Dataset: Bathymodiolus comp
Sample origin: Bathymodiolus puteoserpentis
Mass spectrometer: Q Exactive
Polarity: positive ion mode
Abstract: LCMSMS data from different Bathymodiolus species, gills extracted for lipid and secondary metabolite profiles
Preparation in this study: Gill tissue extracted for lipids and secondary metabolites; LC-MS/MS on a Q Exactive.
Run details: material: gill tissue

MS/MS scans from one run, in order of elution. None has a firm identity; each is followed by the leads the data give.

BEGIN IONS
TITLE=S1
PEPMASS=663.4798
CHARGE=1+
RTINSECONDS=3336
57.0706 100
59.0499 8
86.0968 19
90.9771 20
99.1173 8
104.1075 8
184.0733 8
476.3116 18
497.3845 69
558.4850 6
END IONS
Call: Low-mass fragments fit 104.1075 C5H14NO+, 99.1173 C7H15+, 86.0968 C5H12N+. No formula scored well. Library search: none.

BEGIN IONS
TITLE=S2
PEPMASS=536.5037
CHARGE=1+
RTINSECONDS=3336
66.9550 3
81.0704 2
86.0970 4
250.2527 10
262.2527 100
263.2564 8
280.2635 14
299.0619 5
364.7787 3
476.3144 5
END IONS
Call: A weak lead: Cer 34:2;O2, C34H65NO3, [M+H]+.
Fragment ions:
280.2635: C18H34NO+
262.2527: C18H32N+
86.0970: C5H12N+

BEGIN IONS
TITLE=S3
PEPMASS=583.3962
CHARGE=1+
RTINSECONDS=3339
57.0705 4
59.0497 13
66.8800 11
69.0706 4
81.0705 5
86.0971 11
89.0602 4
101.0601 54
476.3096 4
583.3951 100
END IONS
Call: Low-mass fragments fit 101.0601 C5H9O2+, 89.0602 C4H9O2+, 86.0971 C5H12N+, 81.0705 C6H9+, 69.0706 C5H9+, 59.0497 C3H7O+, 57.0705 C4H9+. Ranked ion formulas (unconfirmed): C31H55N2O8+ 0.11. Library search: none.

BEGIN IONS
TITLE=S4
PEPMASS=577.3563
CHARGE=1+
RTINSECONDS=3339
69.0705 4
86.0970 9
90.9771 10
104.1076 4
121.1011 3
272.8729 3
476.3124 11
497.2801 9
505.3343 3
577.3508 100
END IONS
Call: Low-mass fragments fit 121.1011 C9H13+, 104.1076 C5H14NO+, 86.0970 C5H12N+, 69.0705 C5H9+. No formula scored well. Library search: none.

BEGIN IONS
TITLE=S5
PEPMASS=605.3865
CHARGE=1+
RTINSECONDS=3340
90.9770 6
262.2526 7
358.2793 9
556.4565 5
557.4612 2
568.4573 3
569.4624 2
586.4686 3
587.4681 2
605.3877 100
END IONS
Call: No formula scored well. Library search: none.

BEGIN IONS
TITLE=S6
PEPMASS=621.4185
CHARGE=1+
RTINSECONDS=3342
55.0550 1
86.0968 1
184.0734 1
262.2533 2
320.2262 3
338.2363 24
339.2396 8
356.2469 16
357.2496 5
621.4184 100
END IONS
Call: Ion formula probably C30H62NaO11+. Another ion of the same compound would help confirm this.

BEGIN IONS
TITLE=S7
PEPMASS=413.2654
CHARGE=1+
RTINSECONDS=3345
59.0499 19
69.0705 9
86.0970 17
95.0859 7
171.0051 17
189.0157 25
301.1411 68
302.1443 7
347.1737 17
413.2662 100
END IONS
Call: Low-mass fragments fit 95.0859 C7H11+, 86.0970 C5H12N+, 69.0705 C5H9+. No formula scored well. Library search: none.

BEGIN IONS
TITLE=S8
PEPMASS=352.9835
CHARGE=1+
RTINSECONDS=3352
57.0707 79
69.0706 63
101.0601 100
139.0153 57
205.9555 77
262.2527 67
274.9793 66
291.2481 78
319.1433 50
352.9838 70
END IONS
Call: Low-mass fragments fit 101.0601 C5H9O2+, 69.0706 C5H9+. No formula scored well. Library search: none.
